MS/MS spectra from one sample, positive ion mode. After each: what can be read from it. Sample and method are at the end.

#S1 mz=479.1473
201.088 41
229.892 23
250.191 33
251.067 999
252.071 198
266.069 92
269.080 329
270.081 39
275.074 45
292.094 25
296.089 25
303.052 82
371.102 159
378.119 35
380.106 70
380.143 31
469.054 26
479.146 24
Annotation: Composition C28H24NaO6+; not identified further. This scan alone may not settle the call. Eluted at 391 s.
Assigned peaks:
479.146 C28H24NaO6+ precursor
371.102 C25H16NaO2+ (loss of C3H8O4)
251.067 C14H12NaO3+
201.088 C11H14NaO2+

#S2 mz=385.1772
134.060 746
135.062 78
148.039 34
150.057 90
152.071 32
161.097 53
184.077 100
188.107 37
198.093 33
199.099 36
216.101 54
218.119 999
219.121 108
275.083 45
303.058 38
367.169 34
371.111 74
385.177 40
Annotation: Ion C21H25N2O5+, likely [M+H]+ of C21H24N2O5; structure open. Eluted at 383 s.
Assigned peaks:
385.177 C21H25N2O5+ precursor
218.119 C13H16NO2+ (loss of C8H9NO3)
216.101 C13H14NO2+ (loss of C8H11NO3)
184.077 C12H10NO+
161.097 C11H13O+
134.060 C8H8NO+

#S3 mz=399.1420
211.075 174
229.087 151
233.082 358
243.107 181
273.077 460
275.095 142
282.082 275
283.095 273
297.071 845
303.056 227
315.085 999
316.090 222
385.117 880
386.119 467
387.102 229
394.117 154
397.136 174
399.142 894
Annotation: Ion formula probably C20H24NaO7+. This scan alone may not settle the call. Eluted at 386 s.

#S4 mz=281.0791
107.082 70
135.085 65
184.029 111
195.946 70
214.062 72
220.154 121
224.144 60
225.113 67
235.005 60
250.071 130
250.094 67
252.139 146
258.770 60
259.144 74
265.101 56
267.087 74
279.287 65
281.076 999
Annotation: Composition C15H14NaO4+; not identified further. This ion alone may not settle the call. Eluted at 385 s.

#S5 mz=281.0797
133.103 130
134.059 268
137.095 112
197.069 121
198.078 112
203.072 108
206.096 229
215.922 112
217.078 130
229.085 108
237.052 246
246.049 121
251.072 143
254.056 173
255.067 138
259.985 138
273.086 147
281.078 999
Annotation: Composition C15H14NaO4+; not identified further. This ion alone may not settle the call. Eluted at 389 s.

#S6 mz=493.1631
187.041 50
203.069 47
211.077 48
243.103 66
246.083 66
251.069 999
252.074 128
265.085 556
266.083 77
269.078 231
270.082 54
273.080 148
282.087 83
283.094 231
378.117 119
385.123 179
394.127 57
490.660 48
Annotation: Ion C29H26NaO6+, likely [M+Na]+ of C29H26O6; structure open. This scan alone may not settle the call. Eluted at 387 s.
Assigned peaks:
283.094 C15H16NaO4+
269.078 C14H14NaO4+
243.103 C15H15O3+
211.077 C14H11O2+
187.041 C11H7O3+

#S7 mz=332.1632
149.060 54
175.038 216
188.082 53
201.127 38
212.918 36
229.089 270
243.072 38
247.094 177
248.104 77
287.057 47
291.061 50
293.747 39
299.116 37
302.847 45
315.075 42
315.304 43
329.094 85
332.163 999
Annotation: Composition C20H23NNaO2+; not identified further. This ion alone may not settle the call. Eluted at 397 s.

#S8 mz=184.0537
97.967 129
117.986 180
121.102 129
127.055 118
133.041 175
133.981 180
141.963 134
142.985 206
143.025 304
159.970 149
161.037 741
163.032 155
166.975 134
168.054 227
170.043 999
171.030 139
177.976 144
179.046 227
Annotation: Small ions: 127.055 C10H7+. Formula: undetermined. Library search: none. Eluted at 391 s.

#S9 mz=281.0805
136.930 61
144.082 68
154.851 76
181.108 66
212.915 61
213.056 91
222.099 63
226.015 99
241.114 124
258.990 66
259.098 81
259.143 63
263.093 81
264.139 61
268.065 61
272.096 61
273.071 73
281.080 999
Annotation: Ion formula probably C15H14NaO4+. This ion alone may not settle the call. Eluted at 384 s.

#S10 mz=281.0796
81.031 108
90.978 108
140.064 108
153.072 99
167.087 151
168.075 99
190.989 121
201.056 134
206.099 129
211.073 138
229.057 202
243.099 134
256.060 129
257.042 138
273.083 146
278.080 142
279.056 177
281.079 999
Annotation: Composition C15H14NaO4+; not identified further. This ion alone may not settle the call. Eluted at 388 s.

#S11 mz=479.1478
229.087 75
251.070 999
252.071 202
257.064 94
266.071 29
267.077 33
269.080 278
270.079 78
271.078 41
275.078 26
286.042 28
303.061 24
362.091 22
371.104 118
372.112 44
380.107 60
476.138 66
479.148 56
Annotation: Composition C28H24NaO6+; not identified further. This scan alone may not settle the call. Eluted at 394 s.
Assigned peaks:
479.148 C28H24NaO6+ precursor
371.104 C25H16NaO2+ (loss of C3H8O4)
271.078 C19H11O2+
229.087 C14H13O3+

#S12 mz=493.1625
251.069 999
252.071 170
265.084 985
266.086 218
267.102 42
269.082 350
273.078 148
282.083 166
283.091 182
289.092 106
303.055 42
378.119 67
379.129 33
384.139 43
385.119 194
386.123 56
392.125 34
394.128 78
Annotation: Ion C29H26NaO6+, likely [M+Na]+ of C29H26O6; structure open. This scan alone may not settle the call. Eluted at 388 s.
Assigned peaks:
385.119 C26H18NaO2+ (loss of C3H8O4)
273.078 C15H13O5+
269.082 C16H13O4+
265.084 C15H14NaO3+

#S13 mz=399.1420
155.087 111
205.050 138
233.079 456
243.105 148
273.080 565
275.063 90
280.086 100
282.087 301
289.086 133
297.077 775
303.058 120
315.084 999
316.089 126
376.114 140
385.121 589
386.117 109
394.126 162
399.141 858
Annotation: Ion C20H24NaO7+, likely [M+Na]+ of C20H24O7; structure open. Eluted at 387 s.
Assigned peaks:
297.077 C17H13O5+ (loss of C3H11NaO2)
233.079 C11H14NaO4+ (loss of C9H10O3)
205.050 C11H9O4+ (loss of C9H15NaO3)
155.087 C12H11+

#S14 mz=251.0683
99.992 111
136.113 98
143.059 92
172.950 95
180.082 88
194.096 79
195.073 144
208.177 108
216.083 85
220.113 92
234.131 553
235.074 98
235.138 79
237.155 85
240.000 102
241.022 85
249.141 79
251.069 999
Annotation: Composition C14H12NaO3+; not identified further. This ion alone may not settle the call. Eluted at 390 s.

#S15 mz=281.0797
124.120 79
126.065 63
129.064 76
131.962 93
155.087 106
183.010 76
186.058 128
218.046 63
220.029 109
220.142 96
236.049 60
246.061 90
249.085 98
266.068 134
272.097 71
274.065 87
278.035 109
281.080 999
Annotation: Composition C15H14NaO4+; not identified further. This ion alone may not settle the call. Eluted at 387 s.

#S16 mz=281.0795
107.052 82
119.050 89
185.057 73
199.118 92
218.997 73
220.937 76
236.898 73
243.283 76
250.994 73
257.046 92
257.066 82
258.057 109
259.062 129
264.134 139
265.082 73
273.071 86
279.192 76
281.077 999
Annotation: Composition C15H14NaO4+; not identified further. This ion alone may not settle the call. Eluted at 386 s.

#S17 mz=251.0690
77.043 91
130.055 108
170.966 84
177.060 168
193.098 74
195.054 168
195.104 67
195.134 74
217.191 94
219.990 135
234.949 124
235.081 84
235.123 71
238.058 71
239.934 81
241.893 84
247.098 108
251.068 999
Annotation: Composition C14H12NaO3+; not identified further. This ion alone may not settle the call. Eluted at 391 s.

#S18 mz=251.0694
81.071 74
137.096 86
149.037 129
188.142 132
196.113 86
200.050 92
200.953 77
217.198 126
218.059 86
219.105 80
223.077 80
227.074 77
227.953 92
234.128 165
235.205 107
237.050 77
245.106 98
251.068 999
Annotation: Ion formula probably C14H12NaO3+. This ion alone may not settle the call. Eluted at 392 s.

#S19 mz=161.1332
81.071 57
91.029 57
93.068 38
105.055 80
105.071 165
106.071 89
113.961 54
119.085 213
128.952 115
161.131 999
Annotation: Ion formula probably C12H17+. Eluted at 393 s.
Assigned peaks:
161.131 C12H17+ precursor
119.085 C9H11+ (loss of C3H6)
105.071 C8H9+ (loss of C4H8)
81.071 C6H9+ (loss of C6H8)

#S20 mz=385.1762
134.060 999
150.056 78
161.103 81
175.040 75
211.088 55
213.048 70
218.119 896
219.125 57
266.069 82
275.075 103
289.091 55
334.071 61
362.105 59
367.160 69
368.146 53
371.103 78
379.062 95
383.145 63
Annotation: Ion C21H25N2O5+, likely [M+H]+ of C21H24N2O5; structure open. Eluted at 385 s.
Assigned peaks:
218.119 C13H16NO2+ (loss of C8H9NO3)
211.088 C13H11N2O+ (loss of C8H14O4)
175.040 C10H7O3+
150.056 C8H8NO2+
134.060 C8H8NO+

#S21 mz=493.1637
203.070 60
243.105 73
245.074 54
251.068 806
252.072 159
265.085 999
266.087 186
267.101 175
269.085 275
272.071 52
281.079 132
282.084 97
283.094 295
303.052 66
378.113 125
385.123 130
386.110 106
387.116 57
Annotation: Ion C29H26NaO6+, likely [M+Na]+ of C29H26O6; structure open. This scan alone may not settle the call. Eluted at 389 s.
Assigned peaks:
283.094 C15H16NaO4+
281.079 C15H14NaO4+
251.068 C14H12NaO3+

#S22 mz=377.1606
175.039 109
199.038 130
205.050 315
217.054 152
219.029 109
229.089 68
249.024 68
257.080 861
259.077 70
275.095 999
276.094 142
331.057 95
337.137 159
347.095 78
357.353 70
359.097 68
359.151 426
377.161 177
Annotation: Composition C20H25O7+; not identified further. This scan alone may not settle the call. Eluted at 384 s.
Possible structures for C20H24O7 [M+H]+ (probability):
Grandmarin isovalerate, COc1cc2c(c3oc(=O)ccc13)C(O)C(OC(=O)CC(C)C)C(C)(C)O2 (0.08)
C=C(COC(=O)C(C)(C)C)C(O)C(O)c1c(OC)ccc2ccc(=O)oc12 (0.03)
other (0.89)
Assigned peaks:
377.161 C20H25O7+ precursor
359.151 C20H23O6+ (loss of H2O)
259.077 C18H11O2+ (loss of C2H14O5)
257.080 C15H13O4+ (loss of C5H12O3)
219.029 C11H7O5+ (loss of C9H18O2)
205.050 C11H9O4+ (loss of C9H16O3)
199.038 C12H7O3+ (loss of C8H18O4)
175.039 C10H7O3+

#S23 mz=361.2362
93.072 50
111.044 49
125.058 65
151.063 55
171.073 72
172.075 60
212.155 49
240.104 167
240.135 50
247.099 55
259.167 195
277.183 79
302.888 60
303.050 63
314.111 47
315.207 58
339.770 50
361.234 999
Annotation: Ion formula probably C20H34NaO4+. This scan alone may not settle the call. Eluted at 393 s.

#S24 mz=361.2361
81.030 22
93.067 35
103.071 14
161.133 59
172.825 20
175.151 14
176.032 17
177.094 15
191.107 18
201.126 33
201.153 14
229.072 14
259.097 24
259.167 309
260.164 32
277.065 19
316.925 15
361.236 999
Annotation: Ion formula probably C20H34NaO4+. This scan alone may not settle the call. Eluted at 392 s.
Assigned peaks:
361.236 C20H34NaO4+ precursor
259.167 C15H24NaO2+ (loss of C5H10O2)
201.126 C12H18NaO+ (loss of C8H16O3)
191.107 C12H15O2+ (loss of C8H19NaO2)
161.133 C12H17+

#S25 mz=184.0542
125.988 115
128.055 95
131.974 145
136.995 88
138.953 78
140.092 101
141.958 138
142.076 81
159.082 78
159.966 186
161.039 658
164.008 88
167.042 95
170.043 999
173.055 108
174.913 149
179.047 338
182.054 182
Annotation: Formula: undetermined. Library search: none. Eluted at 394 s.

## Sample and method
Organism or sample type: Citrus sinensis
MS platform: maXis 4G
Preparation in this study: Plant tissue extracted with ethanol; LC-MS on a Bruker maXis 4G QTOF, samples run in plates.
Run details: material: Roots; strain: Hamlin; hlb disease rating: 3; genotype: rootstock: Swingle
Title: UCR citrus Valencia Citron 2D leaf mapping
